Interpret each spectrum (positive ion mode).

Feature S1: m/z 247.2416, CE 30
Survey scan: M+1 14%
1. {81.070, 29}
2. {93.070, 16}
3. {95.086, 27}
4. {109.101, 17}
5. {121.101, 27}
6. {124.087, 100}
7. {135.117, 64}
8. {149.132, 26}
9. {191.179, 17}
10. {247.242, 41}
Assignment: Composition C18H31+; not identified further. It comes off at 1256 s.
Peak formulas, by exact mass: 247.242 C18H31+ precursor; 191.179 C14H23+ loss of C4H8; 149.132 C11H17+ loss of C7H14; 135.117 C10H15+; 121.101 C9H13+; 109.101 C8H13+; 95.086 C7H11+; 93.070 C7H9+; 81.070 C6H9+

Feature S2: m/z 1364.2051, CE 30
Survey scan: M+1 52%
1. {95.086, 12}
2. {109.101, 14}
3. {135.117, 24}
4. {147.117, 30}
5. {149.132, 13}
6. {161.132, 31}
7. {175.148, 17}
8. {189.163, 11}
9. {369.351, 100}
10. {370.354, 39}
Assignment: By mass alone: 149.132 C11H17+, 147.117 C11H15+, 135.117 C10H15+, 109.101 C8H13+, 95.086 C7H11+. It comes off at 1258 s.

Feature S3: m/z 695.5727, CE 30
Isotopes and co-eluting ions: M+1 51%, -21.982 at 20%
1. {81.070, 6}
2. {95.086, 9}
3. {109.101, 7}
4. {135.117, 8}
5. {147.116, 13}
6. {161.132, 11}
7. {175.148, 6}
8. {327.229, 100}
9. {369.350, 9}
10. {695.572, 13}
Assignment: Composition C47H76NaO2+; not identified further. It comes off at 1258 s.

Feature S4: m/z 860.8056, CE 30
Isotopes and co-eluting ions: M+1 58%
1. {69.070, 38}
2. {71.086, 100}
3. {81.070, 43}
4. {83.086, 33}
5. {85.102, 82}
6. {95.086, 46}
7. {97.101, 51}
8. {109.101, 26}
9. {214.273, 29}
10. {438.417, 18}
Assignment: Tentative composition C55H106NO5+. It comes off at 1258 s.
Peak formulas, by exact mass: 109.101 C8H13+; 97.101 C7H13+; 95.086 C7H11+; 85.102 C6H13+; 83.086 C6H11+; 81.070 C6H9+; 71.086 C5H11+; 69.070 C5H9+

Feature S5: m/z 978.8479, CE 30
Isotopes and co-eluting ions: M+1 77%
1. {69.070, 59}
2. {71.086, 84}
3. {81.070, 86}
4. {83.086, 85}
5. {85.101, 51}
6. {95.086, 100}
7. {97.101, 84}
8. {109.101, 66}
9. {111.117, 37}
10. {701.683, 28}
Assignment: Tentative composition C63H112NO6+. It comes off at 1259 s.
Peak formulas, by exact mass: 701.683 C47H89O3+; 111.117 C8H15+; 109.101 C8H13+; 97.101 C7H13+; 95.086 C7H11+; 85.101 C6H13+; 83.086 C6H11+; 81.070 C6H9+; 71.086 C5H11+; 69.070 C5H9+

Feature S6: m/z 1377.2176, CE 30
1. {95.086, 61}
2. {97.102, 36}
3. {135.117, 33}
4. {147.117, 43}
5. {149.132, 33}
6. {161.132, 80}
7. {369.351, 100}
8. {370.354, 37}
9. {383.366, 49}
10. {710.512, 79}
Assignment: By mass alone: 161.132 C12H17+, 149.132 C11H17+, 147.117 C11H15+, 135.117 C10H15+, 97.102 C7H13+, 95.086 C7H11+. It comes off at 1259 s.

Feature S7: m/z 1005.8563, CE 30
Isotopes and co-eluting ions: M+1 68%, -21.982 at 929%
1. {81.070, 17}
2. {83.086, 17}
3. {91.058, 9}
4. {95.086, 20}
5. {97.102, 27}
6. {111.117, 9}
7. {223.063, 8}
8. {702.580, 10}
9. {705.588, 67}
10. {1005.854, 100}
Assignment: By mass alone: 111.117 C8H15+, 97.102 C7H13+, 95.086 C7H11+, 83.086 C6H11+, 81.070 C6H9+. It comes off at 1260 s.

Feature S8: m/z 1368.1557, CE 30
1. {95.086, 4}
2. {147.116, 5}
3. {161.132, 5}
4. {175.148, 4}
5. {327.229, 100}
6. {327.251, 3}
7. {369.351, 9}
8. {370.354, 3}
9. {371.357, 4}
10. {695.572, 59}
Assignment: Composition C94H152NaO4+; not identified further. Another ion of the same compound would help confirm this. It comes off at 1260 s.

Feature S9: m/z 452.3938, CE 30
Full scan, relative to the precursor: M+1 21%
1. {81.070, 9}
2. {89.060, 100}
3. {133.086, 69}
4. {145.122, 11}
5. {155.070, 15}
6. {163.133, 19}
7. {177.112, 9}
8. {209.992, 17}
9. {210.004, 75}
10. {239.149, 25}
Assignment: Likely formula C24H50O6 ([M+NH4]+, ion C24H54NO6+). This scan alone may not settle the call. It comes off at 1261 s.
Possible structures for C24H50O6 [M+NH4]+ (probability): CCCCCCCCCCCCCCOCCOCCOCCOCCOCCO, p=0.21; CCCCCCCCCCOCCOCCOCCOCCOCCOCCCC, p=0.06; not listed, p=0.73
Peak formulas, by exact mass: 239.149 C10H23O6+; 163.133 C8H19O3+; 155.070 C8H11O3+; 145.122 C8H17O2+; 81.070 C6H9+

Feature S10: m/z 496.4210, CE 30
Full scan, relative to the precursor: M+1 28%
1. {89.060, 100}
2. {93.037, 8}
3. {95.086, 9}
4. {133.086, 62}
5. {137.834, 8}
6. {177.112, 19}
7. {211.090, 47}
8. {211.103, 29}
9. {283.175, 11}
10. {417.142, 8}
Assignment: Likely formula C26H54O7 ([M+NH4]+, ion C26H58NO7+). Class: Organooxygen compounds. This scan alone may not settle the call. It comes off at 1261 s.
Possible structures for C26H54O7 [M+NH4]+ (probability): 3,6,9,12,15,18-Hexaoxadotriacontan-1-ol, CCCCCCCCCCCCCCOCCOCCOCCOCCOCCOCCO, p=0.42; not listed, p=0.58
Peak formulas, by exact mass: 283.175 C12H27O7+; 95.086 C7H11+

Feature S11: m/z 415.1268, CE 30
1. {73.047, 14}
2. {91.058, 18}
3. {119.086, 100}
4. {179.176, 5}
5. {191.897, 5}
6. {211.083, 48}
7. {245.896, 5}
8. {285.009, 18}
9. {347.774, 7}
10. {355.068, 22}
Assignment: Likely siloxane background ion. It comes off at 1261 s.

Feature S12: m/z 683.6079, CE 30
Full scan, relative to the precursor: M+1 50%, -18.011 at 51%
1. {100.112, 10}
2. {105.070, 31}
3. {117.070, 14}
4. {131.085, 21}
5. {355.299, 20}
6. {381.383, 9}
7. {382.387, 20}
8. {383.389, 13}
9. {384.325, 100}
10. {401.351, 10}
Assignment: By mass alone: 131.085 C10H11+, 117.070 C9H9+, 105.070 C8H9+, 100.112 C6H14N+. It comes off at 1261 s.

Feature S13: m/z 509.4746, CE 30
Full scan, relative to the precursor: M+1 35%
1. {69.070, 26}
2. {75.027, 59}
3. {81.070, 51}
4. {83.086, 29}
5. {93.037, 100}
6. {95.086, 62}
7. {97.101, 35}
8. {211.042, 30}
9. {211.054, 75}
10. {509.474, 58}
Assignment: By mass alone: 97.101 C7H13+, 95.086 C7H11+, 83.086 C6H11+, 81.070 C6H9+, 69.070 C5H9+. Ranked ion formulas (unconfirmed): C33H65OS+ (score 0.41, explains 91%). It comes off at 1262 s.

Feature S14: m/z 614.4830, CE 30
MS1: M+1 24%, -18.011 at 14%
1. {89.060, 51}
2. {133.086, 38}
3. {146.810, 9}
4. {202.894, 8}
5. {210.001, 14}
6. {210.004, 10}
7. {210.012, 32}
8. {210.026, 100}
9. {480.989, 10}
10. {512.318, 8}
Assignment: Tentative composition C31H68NO10+. It comes off at 1262 s.

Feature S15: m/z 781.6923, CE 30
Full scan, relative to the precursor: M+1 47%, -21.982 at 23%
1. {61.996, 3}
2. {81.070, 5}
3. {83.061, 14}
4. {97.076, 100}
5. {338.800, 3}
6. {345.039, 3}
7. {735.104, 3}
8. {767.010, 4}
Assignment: By mass alone: 97.076 C5H9N2+, 83.061 C4H7N2+. It comes off at 1262 s.

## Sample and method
MS platform: Thermo Q Exactive HF-X Orbitrap
Run type: pooled QC
Method: reversed phase C30, polarity switching
Sample: sample source: Plasma VLDL Fraction; sec fraction: QC Pool; chromatography: Reversed phase; Thermo Accucore C30 (150 x 2.1 mm, 2.6 µm)
Title: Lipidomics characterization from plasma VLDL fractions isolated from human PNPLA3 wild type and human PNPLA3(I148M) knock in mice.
